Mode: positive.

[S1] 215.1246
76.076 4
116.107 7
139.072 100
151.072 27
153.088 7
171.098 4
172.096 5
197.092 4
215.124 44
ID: Tentatively 2-N,4-N-bis(methoxymethyl)-1,3,5-triazine-2,4,6-triamine, COCNc1nc(N)nc(NCOC)n1 (C7H14N6O2, [M+H]+). Likely class: Triazines. Confidence 0.66. Elutes at 0.5 min.
Structure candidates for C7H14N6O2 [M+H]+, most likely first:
0.66 2-N,4-N-bis(methoxymethyl)-1,3,5-triazine-2,4,6-triamine, COCNc1nc(N)nc(NCOC)n1
0.10 2-N,2-N-bis(methoxymethyl)-1,3,5-triazine-2,4,6-triamine, COCN(COC)c1nc(N)nc(N)n1
0.24 not listed

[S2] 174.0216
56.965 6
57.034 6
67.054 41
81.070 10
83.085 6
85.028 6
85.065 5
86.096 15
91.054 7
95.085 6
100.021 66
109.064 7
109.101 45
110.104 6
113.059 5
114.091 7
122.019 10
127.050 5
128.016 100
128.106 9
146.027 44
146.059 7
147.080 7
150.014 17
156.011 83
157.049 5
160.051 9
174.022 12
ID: C6H8NO3S+; most likely C6H7NO3S as [M+H]+. No structure assigned. Confidence 0.88. Elutes at 0.5 min.
Peaks:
174.022: precursor
156.011: C6H6NO2S+ loss of H2O
146.027: C5H8NO2S+ loss of CO
128.016: C5H6NOS+ loss of CH2O2
100.021: C4H6NS+ loss of C2H2O3
85.028: C4H5O2+ loss of C2H3NOS
67.054: C5H7+
57.034: C3H5O+

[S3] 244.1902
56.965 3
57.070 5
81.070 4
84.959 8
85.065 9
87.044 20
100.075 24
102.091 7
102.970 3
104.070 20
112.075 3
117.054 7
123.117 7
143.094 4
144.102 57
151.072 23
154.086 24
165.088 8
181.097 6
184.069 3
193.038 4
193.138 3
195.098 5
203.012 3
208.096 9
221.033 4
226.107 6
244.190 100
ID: C13H26NO3+; most likely C13H25NO3 as [M+H]+. No structure assigned. Confidence 0.84. Elutes at 0.5 min.
Structure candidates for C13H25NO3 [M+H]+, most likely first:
0.09 CC(=O)OCCN1C(C)(C)CC(O)CC1(C)C (in silico)
0.03 CC1(C)CC(O)CC(C)(C)N1CCCC(=O)O
0.88 not listed
Peaks:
244.190: precursor
144.102: C7H14NO2+
123.117: C9H15+
117.054: C5H9O3+
112.075: C6H10NO+
104.070: C4H10NO2+
102.091: C5H12NO+
100.075: C5H10NO+
87.044: C4H7O2+
85.065: C5H9O+
81.070: C6H9+
57.070: C4H9+

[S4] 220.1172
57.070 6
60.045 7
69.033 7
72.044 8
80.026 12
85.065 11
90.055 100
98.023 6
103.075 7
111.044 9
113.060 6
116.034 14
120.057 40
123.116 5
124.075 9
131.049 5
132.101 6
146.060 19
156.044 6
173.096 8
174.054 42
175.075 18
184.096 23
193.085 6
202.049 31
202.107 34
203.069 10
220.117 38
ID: Tentatively pantothenic acid, CC(C)(CO)C(O)C(=O)NCCC(=O)O or a related isomer (C9H17NO5, [M+H]+). Confidence 0.70. Elutes at 0.6 min.
Structure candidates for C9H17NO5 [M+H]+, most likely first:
0.48 pantothenic acid, CC(C)(CO)C(O)C(=O)NCCC(=O)O
0.04 3-[(2,4-dihydroxy-4-methylpentanoyl)amino]propanoic acid, CC(C)(O)CC(O)C(=O)NCCC(=O)O
0.48 not listed
Peaks:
220.117: precursor
202.107: C9H16NO4+ loss of H2O
184.096: C9H14NO3+ loss of 2 H2O
132.101: C6H14NO2+ loss of C3H4O3
131.049: C9H7O+ loss of H11NO4
124.075: C7H10NO+ loss of C2H8O4
120.057: C8H8O+•
116.034: C4H6NO3+
113.060: C6H9O2+
111.044: C6H7O2+
103.075: C5H11O2+
98.023: C4H4NO2+
90.055: C3H8NO2+
85.065: C5H9O+
80.026: C5H4O+•
72.044: C3H6NO+
69.033: C4H5O+
60.045: C2H6NO+
57.070: C4H9+

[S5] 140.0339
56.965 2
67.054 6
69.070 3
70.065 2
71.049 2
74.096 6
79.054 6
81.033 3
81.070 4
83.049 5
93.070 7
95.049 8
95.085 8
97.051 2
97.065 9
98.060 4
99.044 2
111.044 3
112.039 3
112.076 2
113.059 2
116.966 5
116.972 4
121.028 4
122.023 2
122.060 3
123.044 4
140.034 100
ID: Ion formula probably C6H6NO3+. This scan alone may not settle the call. Elutes at 0.5 min.

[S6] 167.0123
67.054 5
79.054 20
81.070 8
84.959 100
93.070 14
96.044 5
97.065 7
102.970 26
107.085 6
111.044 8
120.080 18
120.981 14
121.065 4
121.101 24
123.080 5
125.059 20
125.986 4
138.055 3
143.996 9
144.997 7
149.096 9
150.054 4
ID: Likely inorganic or metal-containing ion. This scan alone may not settle the call. Confidence 0.78. Elutes at 0.6 min.

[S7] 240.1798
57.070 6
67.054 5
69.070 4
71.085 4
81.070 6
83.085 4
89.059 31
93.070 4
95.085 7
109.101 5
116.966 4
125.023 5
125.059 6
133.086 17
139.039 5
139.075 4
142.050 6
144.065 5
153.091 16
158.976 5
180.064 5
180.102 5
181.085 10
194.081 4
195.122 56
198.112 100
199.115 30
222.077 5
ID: Ion formula probably C10H26NO5+. This scan alone may not settle the call. Some main peaks are unassigned, so the spectrum may be mixed. Elutes at 0.5 min.

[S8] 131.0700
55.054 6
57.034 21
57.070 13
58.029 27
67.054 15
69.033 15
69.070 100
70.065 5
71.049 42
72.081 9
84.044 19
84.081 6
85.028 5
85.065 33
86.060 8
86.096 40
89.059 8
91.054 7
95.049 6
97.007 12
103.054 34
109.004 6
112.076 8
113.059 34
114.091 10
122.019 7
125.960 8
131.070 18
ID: Mass differences fit H2O to 113.059, CH2O2 to 85.065, C2H4O2 to 71.049, CH2O2 + H2O to 67.054. By mass alone: 113.059 C6H9O2+, 89.059 C4H9O2+, 86.060 C4H8NO+, 85.065 C5H9O+, 85.028 C4H5O2+, 84.044 C4H6NO+, 71.049 C4H7O+, 70.065 C4H8N+, 69.070 C5H9+, 69.033 C4H5O+, 67.054 C5H7+, 58.029 C2H4NO+, 57.070 C4H9+, 57.034 C3H5O+, 55.054 C4H7+. Commonly read as 84.044 (glutamate or glutamine fragment), though other structures fit. Elutes at 0.5 min.

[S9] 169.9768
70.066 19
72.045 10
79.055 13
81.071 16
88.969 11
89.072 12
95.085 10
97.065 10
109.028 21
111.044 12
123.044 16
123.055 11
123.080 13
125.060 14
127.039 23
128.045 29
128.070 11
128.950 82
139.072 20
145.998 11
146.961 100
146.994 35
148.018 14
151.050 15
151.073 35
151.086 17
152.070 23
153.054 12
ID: Probably not a sample metabolite as such: iron adduct ion, FeC4H6N2O2+. This scan alone may not settle the call. Confidence 0.93. Elutes at 0.5 min.

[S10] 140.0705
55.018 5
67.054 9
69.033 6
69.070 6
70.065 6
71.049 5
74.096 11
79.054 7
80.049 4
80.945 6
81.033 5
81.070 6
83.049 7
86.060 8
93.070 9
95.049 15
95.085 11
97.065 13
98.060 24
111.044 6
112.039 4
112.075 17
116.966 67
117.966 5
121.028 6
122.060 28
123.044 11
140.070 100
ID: The ion is C7H10NO2+. May be an in-source fragment. Confidence 0.96. Elutes at 0.6 min.
Peaks:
140.070: precursor
123.044: C7H7O2+ loss of NH3
122.060: C7H8NO+ loss of H2O
112.075: C6H10NO+ loss of CO
112.039: C5H6NO2+ loss of C2H4
111.044: C6H7O2+ loss of CH3N
98.060: C5H8NO+ loss of C2H2O
97.065: C6H9O+ loss of HNCO
95.049: C6H7O+ loss of CH3NO
86.060: C4H8NO+ loss of C3H2O
83.049: C5H7O+ loss of C2H3NO
81.070: C6H9+ loss of CHNO2
81.033: C5H5O+ loss of C2H5NO
80.049: C5H6N+ loss of C2H4O2
79.054: C6H7+ loss of CH3NO2
71.049: C4H7O+ loss of C3H3NO
70.065: C4H8N+ loss of C3H2O2
69.070: C5H9+ loss of C2HNO2
69.033: C4H5O+ loss of C3H5NO
67.054: C5H7+ loss of C2H3NO2
55.018: C3H3O+ loss of C4H7NO

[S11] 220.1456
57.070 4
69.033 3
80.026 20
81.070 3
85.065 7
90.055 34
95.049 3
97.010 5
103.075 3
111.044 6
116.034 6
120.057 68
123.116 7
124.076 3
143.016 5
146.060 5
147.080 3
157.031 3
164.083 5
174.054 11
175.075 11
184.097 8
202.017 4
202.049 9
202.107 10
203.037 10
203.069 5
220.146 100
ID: C11H23ClNO+; most likely C11H22ClNO as [M+H]+. No structure assigned. This scan alone may not settle the call. Confidence 0.78. Elutes at 0.5 min.
Structure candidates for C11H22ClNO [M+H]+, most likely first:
0.15 CC1(C)CC(O)CC(C)(C)N1CCCl (in silico)
0.85 not listed
Peaks:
220.146: precursor
164.083: C7H15ClNO+ loss of C4H8
123.116: C9H15+ loss of C2H8ClNO
120.057: C5H11ClN+
85.065: C5H9O+
81.070: C6H9+
80.026: C2H7ClN+
69.033: C4H5O+
57.070: C4H9+

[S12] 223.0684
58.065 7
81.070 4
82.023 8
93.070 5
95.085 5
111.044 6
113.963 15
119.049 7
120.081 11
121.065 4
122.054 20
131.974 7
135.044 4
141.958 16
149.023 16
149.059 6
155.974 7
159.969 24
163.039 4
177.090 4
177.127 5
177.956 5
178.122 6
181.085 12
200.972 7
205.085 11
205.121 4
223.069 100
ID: The ion is C8H12N2NaO4+. Another ion of the same compound would help confirm this. Elutes at 0.6 min.

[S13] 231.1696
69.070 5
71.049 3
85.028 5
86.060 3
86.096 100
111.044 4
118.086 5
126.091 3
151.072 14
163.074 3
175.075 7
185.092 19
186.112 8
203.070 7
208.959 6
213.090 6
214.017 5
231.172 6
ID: Tentatively ValylIsoleucine, CCC(C)C(NC(=O)C(N)C(C)C)C(=O)O or a related isomer (C11H22N2O3, [M+H]+). Confidence 0.58. Elutes at 0.6 min.
Peaks:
231.172: precursor
186.112: C9H16NO3+ loss of C2H7N
118.086: C5H12NO2+
111.044: C6H7O2+
86.096: C5H12N+
85.028: C4H5O2+
69.070: C5H9+

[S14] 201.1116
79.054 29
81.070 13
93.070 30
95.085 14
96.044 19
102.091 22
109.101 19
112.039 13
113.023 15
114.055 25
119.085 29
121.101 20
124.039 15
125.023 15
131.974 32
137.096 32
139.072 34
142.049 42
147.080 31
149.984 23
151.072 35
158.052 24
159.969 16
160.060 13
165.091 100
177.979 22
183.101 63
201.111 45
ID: C10H17O4+; most likely C10H16O4 as [M+H]+. No structure assigned. Confidence 0.72. Elutes at 0.4 min.
Peaks:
201.111: precursor
183.101: C10H15O3+ loss of H2O
165.091: C10H13O2+ loss of 2 H2O
147.080: C10H11O+ loss of 3 H2O
137.096: C9H13O+ loss of CH2O2 + H2O
119.085: C9H11+ loss of CH6O4
113.023: C5H5O3+ loss of C5H12O
109.101: C8H13+ loss of C2H4O4
95.085: C7H11+
93.070: C7H9+
81.070: C6H9+
79.054: C6H7+

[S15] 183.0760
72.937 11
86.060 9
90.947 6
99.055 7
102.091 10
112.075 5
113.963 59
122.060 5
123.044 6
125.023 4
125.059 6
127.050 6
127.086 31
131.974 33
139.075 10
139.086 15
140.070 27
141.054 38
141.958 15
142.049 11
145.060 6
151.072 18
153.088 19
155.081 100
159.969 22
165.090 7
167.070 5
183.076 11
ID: Tentatively 4-(3-methyl-2,5-dioxoimidazolidin-1-yl)butanoic acid, CN1CC(=O)N(CCCC(=O)O)C1=O or a related isomer (C8H12N2O4, [M+H-H2O]+). Confidence 0.50. Elutes at 0.6 min.
Structure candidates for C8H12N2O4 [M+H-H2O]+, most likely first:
0.38 4-(3-methyl-2,5-dioxoimidazolidin-1-yl)butanoic acid, CN1CC(=O)N(CCCC(=O)O)C1=O
0.62 not listed
Peaks:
183.076: precursor
155.081: C7H11N2O2+ loss of CO
145.060: C5H9N2O3+ loss of C3H2
142.049: C6H8NO3+ loss of C2H3N
141.054: C7H9O3+ loss of CH2N2
140.070: C7H10NO2+ loss of HNCO
139.086: C7H11N2O+ loss of CO2
127.086: C6H11N2O+ loss of C2O2
127.050: C5H7N2O2+ loss of C3H4O
125.059: C7H9O2+ loss of CH2N2O
125.023: C6H5O3+ loss of C2H6N2
123.044: C7H7O2+ loss of CH4N2O
122.060: C7H8NO+ loss of CH3NO2
112.075: C6H10NO+ loss of C2HNO2
99.055: C4H7N2O+ loss of C4H4O2
86.060: C4H8NO+ loss of C4H3NO2

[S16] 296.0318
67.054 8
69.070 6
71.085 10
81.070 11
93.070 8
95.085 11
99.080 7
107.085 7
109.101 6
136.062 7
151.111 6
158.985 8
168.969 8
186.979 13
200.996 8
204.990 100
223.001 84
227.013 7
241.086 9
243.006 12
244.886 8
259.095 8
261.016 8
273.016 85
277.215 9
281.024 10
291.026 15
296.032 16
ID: By mass alone: 95.085 C7H11+, 93.070 C7H9+, 81.070 C6H9+, 71.085 C5H11+, 69.070 C5H9+, 67.054 C5H7+. Elutes at 0.6 min.

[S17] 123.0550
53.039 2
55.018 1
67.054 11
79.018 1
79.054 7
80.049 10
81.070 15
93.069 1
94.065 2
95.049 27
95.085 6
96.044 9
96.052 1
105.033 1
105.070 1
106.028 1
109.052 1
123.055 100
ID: The ion is C6H7N2O+. Elutes at 0.4 min.

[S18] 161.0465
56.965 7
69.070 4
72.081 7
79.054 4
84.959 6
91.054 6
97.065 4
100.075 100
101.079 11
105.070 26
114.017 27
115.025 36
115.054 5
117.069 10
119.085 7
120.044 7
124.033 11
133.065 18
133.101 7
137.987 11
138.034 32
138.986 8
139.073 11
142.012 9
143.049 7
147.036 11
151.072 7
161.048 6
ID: By mass alone: 100.075 C5H10NO+, 91.054 C7H7+, 72.081 C4H10N+. Elutes at 0.6 min.

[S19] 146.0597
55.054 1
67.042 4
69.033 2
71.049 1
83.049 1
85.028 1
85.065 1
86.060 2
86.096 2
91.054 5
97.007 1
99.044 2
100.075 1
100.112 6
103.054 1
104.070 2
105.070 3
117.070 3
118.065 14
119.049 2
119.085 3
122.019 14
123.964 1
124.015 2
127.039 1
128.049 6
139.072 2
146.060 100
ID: Ion formula probably C9H8NO+. Elutes at 0.6 min.

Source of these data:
Sample origin: Alternaria
Mass spectrometer: Q Exactive
Material: fungal culture extract
Method: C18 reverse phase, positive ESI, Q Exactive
Extract: ethyl acetate
Time: 3 weeks
Data set: Chemical and Genetic Fungal Diversity
Accession: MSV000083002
